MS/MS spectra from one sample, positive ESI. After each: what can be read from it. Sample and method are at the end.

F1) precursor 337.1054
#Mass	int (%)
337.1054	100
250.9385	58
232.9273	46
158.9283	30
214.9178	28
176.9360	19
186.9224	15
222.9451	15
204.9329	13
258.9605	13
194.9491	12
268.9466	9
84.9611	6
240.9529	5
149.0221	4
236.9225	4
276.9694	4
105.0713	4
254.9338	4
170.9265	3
Tentative composition C18H18NaO5+. A better scan would help confirm this. Some main peaks are unassigned, so the spectrum may be mixed. Elutes at 360 s.

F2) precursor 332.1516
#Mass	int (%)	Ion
149.0596	100	C9H9O2+ (piece *CCOC(=O)c1ccccc1)
105.0340	32	C7H5O+ benzoyl
232.9286	26
250.9391	25
214.9185	20
186.9241	11
158.9257	9
176.9392	8
84.9601	7
150.0624	7
268.9525	7
204.9315	6
194.9489	6
137.0031	4
Likely Diethylene glycol dibenzoate, O=C(OCCOCCOC(=O)c1ccccc1)c1ccccc1 (C18H18O5, [M+NH4]+). Class: Benzene and substituted derivatives. Estimated probability 0.87. Elutes at 415 s.
Chance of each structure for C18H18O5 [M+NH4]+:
- Diethylene glycol dibenzoate, O=C(OCCOCCOC(=O)c1ccccc1)c1ccccc1 87%
- 1-(1-benzoyloxyethoxy)ethyl benzoate, CC(OC(=O)c1ccccc1)OC(C)OC(=O)c1ccccc1 4%
- something else 9%

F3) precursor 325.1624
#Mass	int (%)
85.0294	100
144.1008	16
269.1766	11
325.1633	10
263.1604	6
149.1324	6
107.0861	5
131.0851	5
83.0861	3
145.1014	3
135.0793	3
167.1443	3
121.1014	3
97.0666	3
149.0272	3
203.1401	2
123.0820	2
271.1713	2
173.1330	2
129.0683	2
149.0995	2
Small ions: 149.1324 C11H17+, 107.0861 C8H11+. Elutes at 292 s.

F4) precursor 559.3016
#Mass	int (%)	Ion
365.2590	100	C24H33N2O+
383.2693	58	C24H35N2O2+
559.3035	25	C30H43N2O8+ (precursor)
366.2634	23
347.2488	20	C24H31N2+
384.2744	18
348.2525	6
135.0930	5
321.2344	4
385.2807	4
363.2408	3
243.1491	3
135.1161	3
357.1568	2
367.2668	2
556.2576	2
339.1452	2
384.2349	2
283.1801	2
269.1659	2
Tentative composition C30H43N2O8+. Estimated probability 0.68. Elutes at 296 s.

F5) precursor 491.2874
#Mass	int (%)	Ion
279.2322	100	C18H31O2+
243.2118	26	C18H27+
149.0970	25	C10H13O+
135.1181	24
280.2369	24
167.1083	24
141.0184	23	C6H5O4+
261.2219	22	C18H29O+
107.0847	22	C8H11+
121.1019	19	C9H13+
181.1233	16	C11H17O2+
95.0851	16	C7H11+
163.1118	16	C11H15O+
261.1849	15	C17H25O2+
195.1383	14	C12H19O2+
319.2216	13
145.1015	12	C11H13+
109.1023	11
161.1350	10
219.2118	10	C16H27+
137.1301	10
317.2103	10
151.1084	9
297.2421	9	C18H33O3+
177.1292	8
277.2127	8
187.1460	8
123.1146	8
131.0846	8	C10H11+
147.1162	7	C11H15+
279.1939	7	C17H27O3+
159.1186	7
173.1318	7	C13H17+
133.0989	7
201.1664	7
431.2789	7
Tentative composition C24H43O10+. Another ion of the same compound would help confirm this. Estimated probability 0.64. Elutes at 311 s.

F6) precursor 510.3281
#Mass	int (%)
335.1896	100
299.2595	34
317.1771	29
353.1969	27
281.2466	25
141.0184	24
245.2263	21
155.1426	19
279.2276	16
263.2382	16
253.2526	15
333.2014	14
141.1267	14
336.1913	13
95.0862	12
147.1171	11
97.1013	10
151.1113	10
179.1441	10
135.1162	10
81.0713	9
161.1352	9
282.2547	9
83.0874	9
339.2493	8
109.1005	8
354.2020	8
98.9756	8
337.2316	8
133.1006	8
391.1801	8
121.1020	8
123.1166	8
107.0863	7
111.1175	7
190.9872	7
Small ions: 147.1171 C11H15+, 135.1162 C10H15+, 133.1006 C10H13+, 123.1166 C9H15+, 121.1020 C9H13+, 111.1175 C8H15+, 109.1005 C8H13+, 107.0863 C8H11+, 97.1013 C7H13+, 95.0862 C7H11+. Elutes at 320 s.

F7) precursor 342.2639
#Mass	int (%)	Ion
240.2326	100	C15H30NO+
241.2355	26
85.0295	13
342.2624	9	C19H36NO4+ (precursor)
183.1730	7
109.1022	6
135.1188	5
95.0875	4
137.1338	4
107.0856	4
283.1255	3
317.1595	3
105.0313	3
151.1116	3
319.1402	3
149.1331	3
119.0867	3
203.1799	2
79.0559	2
226.2148	2
301.1329	2
163.0715	2
252.9115	2
283.1965	2
159.1195	2
The ion is C19H36NO4+. A better scan would help confirm this. Estimated probability 0.96. Elutes at 308 s.

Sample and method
Organism or sample type: Homo sapiens
MS platform: impact
Sample metadata: method: C18 RP-UHPLC, positive mode, Bruker Maxis Impact; material: Urine; clinical group: type 1 diabetes
Dataset: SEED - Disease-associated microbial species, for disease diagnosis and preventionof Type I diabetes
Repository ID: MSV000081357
